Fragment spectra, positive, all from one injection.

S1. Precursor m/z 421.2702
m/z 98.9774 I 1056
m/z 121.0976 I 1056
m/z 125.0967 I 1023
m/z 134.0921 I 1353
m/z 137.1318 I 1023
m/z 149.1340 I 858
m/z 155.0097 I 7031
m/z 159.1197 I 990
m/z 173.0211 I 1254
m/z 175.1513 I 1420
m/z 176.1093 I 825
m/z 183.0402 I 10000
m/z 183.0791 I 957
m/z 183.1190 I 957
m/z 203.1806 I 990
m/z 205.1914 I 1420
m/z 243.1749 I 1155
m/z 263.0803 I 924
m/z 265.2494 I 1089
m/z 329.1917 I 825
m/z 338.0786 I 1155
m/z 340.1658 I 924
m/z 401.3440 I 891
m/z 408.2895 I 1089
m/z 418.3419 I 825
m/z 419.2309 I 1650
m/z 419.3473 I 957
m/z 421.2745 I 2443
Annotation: Ion formula probably C21H42O6P+. This ion alone may not settle the call. RT 8.9 min.

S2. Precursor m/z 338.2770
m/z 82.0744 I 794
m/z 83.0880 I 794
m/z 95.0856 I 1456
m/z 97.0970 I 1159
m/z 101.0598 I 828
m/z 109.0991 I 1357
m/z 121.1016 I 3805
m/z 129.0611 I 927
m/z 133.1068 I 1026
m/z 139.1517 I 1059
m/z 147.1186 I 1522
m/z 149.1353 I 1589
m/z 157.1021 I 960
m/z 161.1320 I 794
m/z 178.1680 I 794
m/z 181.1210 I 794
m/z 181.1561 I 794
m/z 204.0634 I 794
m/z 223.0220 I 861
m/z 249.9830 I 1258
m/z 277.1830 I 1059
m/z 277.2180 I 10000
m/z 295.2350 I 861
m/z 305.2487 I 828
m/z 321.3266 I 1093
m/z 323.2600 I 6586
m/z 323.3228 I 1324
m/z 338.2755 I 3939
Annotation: Fragments with one fitting formula: 121.1016 C9H13+, 95.0856 C7H11+. No confident formula. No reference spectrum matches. RT 9.1 min.

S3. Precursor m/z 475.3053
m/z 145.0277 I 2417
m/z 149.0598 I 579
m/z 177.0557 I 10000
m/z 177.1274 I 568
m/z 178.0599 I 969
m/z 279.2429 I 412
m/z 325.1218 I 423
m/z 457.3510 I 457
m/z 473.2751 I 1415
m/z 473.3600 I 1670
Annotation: Likely formula C28H42O6 ([M+H]+, ion C28H43O6+). Class: Cinnamic acids and derivatives. (p = 0.80). RT 9.4 min.
Peak assignments: 177.1274 C12H17O+; 177.0557 C10H9O3+; 149.0598 C9H9O2+; 145.0277 C9H5O2+

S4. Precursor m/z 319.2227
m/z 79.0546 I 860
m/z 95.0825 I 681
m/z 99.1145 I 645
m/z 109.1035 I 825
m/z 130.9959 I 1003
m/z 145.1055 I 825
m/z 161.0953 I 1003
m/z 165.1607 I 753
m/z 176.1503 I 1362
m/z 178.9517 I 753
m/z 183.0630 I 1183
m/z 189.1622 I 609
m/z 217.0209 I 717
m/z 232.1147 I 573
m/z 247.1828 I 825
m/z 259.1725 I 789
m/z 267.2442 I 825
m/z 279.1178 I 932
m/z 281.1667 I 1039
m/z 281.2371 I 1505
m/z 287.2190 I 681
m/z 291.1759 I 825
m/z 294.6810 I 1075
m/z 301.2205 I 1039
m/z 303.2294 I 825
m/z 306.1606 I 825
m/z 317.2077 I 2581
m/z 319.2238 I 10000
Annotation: Ion formula probably C18H32NaO3+. This ion alone may not settle the call. RT 8.6 min.

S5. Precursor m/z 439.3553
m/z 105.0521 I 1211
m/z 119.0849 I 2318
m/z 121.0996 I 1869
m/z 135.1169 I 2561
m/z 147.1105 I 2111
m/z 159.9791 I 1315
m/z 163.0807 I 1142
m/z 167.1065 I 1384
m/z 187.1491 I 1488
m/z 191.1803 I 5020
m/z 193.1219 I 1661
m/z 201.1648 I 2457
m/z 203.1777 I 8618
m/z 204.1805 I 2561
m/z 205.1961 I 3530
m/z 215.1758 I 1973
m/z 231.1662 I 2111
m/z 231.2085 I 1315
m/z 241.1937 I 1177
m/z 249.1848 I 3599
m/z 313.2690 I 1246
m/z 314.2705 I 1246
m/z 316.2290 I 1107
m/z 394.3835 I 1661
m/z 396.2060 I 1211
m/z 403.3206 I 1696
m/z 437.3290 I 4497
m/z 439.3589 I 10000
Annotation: Ion formula probably C30H47O2+. RT 9.9 min.

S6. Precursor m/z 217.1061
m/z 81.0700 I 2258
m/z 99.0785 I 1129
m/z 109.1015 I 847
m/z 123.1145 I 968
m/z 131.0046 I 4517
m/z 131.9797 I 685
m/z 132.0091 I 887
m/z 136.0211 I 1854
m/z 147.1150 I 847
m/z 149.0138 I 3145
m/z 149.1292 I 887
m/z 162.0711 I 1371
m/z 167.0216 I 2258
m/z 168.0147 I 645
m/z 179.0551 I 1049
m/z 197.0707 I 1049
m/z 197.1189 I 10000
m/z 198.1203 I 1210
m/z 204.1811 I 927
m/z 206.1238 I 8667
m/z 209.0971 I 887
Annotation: Fragments with one fitting formula: 109.1015 C8H13+, 81.0700 C6H9+. No confident formula. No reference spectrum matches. RT 9.1 min.

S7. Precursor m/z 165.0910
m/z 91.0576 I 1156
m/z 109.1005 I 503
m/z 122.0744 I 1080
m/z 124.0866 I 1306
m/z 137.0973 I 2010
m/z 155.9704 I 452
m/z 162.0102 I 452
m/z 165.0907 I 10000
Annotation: Ion formula probably C10H13O2+. Possibly formed in the source. RT 8.7 min.

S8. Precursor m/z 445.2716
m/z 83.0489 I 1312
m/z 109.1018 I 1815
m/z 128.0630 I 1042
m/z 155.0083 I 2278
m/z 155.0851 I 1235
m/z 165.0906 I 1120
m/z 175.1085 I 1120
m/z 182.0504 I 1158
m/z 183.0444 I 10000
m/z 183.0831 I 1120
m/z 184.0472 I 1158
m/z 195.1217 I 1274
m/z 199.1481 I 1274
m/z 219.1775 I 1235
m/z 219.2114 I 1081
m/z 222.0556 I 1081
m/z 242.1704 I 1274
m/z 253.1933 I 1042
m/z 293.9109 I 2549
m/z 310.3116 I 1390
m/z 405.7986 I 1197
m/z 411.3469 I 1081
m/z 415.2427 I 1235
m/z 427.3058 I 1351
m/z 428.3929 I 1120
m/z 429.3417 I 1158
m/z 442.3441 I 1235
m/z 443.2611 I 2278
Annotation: Ion formula probably C23H42O6P+. This ion alone may not settle the call. RT 8.3 min.

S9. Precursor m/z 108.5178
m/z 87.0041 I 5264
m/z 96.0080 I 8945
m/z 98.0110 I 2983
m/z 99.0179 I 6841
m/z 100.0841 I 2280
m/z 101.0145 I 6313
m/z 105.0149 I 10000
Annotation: No confident formula. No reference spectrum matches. RT 8.5 min.

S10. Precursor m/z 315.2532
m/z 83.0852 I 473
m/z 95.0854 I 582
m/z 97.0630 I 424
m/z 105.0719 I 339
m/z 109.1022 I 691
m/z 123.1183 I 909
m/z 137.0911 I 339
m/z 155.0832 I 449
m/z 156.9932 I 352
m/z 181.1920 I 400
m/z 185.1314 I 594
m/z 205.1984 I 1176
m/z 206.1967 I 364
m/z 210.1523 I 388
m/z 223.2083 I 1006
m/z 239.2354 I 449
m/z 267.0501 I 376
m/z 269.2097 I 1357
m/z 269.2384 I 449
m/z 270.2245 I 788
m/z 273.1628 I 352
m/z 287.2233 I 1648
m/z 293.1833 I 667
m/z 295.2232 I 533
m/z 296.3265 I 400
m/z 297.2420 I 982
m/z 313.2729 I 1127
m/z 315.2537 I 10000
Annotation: Composition C18H35O4+; not identified further. RT 8.8 min.

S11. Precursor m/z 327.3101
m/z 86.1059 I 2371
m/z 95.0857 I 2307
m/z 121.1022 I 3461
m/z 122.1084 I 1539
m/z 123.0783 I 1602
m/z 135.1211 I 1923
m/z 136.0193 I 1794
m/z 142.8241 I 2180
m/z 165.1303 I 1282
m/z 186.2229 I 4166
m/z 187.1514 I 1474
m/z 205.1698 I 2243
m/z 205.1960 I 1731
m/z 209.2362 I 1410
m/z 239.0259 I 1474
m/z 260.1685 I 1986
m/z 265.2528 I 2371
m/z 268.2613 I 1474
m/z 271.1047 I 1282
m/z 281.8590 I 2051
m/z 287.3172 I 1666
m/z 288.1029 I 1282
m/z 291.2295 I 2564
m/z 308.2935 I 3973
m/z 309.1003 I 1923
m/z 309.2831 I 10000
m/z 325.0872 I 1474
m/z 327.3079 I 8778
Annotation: Fragments with one fitting formula: 121.1022 C9H13+, 95.0857 C7H11+. No confident formula. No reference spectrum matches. RT 9.1 min.

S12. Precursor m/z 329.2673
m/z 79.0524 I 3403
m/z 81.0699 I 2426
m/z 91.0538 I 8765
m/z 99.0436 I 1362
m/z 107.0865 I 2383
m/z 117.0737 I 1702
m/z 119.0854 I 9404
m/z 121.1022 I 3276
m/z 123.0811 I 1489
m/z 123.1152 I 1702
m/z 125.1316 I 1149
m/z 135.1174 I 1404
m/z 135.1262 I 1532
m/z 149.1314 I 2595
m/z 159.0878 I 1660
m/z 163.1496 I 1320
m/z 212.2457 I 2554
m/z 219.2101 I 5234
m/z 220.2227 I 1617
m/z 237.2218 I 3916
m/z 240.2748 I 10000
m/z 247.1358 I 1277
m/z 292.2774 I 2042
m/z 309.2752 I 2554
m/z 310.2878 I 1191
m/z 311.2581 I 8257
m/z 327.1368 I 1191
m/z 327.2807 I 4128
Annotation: Likely formula C19H36O4 ([M+H]+, ion C19H37O4+). This scan alone may not settle the call. (p = 0.74). RT 8.6 min.
Peak assignments: 311.2581 C19H35O3+ (loss of H2O); 237.2218 C16H29O+ (loss of C3H8O3); 219.2101 C16H27+; 163.1496 C12H19+; 149.1314 C11H17+; 135.1174 C10H15+; 125.1316 C9H17+; 123.0811 C8H11O+; 121.1022 C9H13+; 119.0854 C9H11+; 107.0865 C8H11+; 99.0436 C5H7O2+; 91.0538 C7H7+; 81.0699 C6H9+

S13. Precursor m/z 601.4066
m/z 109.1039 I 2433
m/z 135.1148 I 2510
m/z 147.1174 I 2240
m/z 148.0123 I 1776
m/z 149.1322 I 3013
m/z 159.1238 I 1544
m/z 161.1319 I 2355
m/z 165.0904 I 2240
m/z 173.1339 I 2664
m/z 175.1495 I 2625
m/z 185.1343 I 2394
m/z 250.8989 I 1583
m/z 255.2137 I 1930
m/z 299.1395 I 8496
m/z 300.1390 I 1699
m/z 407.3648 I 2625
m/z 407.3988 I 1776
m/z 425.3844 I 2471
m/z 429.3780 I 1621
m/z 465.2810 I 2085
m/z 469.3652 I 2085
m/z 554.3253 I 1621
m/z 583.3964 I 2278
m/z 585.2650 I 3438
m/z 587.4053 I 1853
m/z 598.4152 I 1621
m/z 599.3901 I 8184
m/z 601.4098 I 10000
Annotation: Losses from the precursor: H2O to 583.3964, C5H8O4 to 469.3652. Fragments with one fitting formula: 147.1174 C11H15+. No confident formula. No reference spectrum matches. RT 9.0 min.

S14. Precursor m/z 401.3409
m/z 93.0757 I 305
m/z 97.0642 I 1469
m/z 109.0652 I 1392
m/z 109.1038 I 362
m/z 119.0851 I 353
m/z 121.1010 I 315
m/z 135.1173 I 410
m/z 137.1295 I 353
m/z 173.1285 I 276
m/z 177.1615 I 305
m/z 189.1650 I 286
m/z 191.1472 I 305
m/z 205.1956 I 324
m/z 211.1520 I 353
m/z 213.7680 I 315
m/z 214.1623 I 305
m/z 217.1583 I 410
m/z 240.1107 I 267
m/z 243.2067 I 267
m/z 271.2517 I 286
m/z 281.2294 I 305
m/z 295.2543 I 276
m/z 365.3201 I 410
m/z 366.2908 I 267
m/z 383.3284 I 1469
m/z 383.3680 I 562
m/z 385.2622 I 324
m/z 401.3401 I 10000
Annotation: Composition C27H45O2+; not identified further. RT 9.7 min.

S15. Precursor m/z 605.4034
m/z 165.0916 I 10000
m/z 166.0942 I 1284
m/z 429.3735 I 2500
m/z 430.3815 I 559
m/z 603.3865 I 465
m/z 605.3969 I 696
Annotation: Losses from the precursor: C6H8O6 to 429.3735. No confident formula. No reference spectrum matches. RT 8.7 min.

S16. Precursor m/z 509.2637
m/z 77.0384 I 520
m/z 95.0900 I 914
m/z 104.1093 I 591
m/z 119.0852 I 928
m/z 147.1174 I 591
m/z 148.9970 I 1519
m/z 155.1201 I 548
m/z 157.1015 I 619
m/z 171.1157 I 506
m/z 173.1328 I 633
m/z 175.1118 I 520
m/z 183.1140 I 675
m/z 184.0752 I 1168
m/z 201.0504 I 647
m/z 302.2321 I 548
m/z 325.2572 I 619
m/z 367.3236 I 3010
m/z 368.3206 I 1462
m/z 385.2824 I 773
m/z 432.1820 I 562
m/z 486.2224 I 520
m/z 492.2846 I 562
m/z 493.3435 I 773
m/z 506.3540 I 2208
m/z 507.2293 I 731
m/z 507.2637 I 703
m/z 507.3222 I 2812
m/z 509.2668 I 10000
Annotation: Fragments with one fitting formula: 173.1328 C13H17+, 157.1015 C12H13+, 147.1174 C11H15+. No confident formula. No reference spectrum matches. RT 8.4 min.

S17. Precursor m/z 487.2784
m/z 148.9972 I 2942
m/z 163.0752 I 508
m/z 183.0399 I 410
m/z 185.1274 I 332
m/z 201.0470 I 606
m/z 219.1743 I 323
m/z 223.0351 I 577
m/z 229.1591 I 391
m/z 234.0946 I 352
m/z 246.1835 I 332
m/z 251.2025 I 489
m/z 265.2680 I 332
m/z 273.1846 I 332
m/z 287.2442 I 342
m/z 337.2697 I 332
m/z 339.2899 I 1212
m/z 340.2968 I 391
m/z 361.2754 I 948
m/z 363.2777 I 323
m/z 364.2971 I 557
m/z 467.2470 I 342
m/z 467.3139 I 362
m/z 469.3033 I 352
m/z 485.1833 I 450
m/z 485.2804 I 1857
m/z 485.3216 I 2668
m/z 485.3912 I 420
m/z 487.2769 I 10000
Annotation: Composition C23H45NaO7P+; not identified further. This ion alone may not settle the call. RT 9.0 min.

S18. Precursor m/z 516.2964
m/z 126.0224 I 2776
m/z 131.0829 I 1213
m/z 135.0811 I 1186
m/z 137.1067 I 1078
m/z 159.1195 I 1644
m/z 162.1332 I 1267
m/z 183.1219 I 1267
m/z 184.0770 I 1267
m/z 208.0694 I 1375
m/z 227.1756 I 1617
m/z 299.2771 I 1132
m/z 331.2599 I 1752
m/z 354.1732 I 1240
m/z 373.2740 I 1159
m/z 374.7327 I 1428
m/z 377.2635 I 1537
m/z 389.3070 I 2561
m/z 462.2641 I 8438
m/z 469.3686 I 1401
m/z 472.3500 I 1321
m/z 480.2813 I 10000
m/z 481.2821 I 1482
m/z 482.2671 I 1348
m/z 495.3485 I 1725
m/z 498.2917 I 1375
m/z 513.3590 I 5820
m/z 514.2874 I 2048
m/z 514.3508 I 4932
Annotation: Ion formula probably C26H46NO7S+. This scan alone may not settle the call. (p = 0.85). RT 9.3 min.
Peak assignments: 498.2917 C26H44NO6S+ (loss of H2O); 480.2813 C26H42NO5S+ (loss of 2 H2O); 373.2740 C24H37O3+; 354.1732 C18H28NO4S+; 299.2771 C19H39S+; 184.0770 C12H10NO+; 183.1219 C11H19S+; 159.1195 C9H19S+; 135.0811 C9H11O+; 126.0224 C2H8NO3S+

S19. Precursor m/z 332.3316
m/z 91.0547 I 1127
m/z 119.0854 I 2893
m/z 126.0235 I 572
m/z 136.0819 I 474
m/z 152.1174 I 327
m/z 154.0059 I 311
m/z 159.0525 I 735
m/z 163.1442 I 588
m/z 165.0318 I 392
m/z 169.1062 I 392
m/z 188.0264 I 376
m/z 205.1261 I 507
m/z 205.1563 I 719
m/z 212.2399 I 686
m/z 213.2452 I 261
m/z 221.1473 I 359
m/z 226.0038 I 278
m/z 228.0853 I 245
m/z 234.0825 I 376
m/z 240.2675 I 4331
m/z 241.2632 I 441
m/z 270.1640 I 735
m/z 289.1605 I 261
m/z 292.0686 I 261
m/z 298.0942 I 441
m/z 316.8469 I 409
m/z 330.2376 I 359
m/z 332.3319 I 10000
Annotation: [M]+ of C23H42N; a weak lead is Benzyl-dimethyl-tetradecylammonium, CCCCCCCCCCCCCC[N+](C)(C)Cc1ccccc1 or something close to it. Class: Benzene and substituted derivatives. (p = 0.57). RT 9.2 min.
Candidates for C23H42N [M]+, with the chance of each: Benzyl-dimethyl-tetradecylammonium, CCCCCCCCCCCCCC[N+](C)(C)Cc1ccccc1: 0.57; benzyl-dodecyl-methyl-propylazanium, CCCCCCCCCCCC[N+](C)(CCC)Cc1ccccc1: 0.03; not listed: 0.40
Peak assignments: 332.3319 C23H42N+ (precursor); 240.2675 C16H34N+ (loss of C7H8); 119.0854 C9H11+; 91.0547 C7H7+

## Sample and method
Sample origin: Mus musculus
Mass spectrometer: maXis
Preparation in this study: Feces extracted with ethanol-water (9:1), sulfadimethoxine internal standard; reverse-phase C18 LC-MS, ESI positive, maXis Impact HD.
Extract: ethanol-water (9:1)
Health: NASH, obesity, HCC, no IgA, ABX
Antibiotics: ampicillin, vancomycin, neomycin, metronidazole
Time: 11 months
Treatment: high-fat diet
Method: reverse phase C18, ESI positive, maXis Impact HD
Material: feces
Genotype: Iga knockout
Strain: C57Bl/6
Dataset: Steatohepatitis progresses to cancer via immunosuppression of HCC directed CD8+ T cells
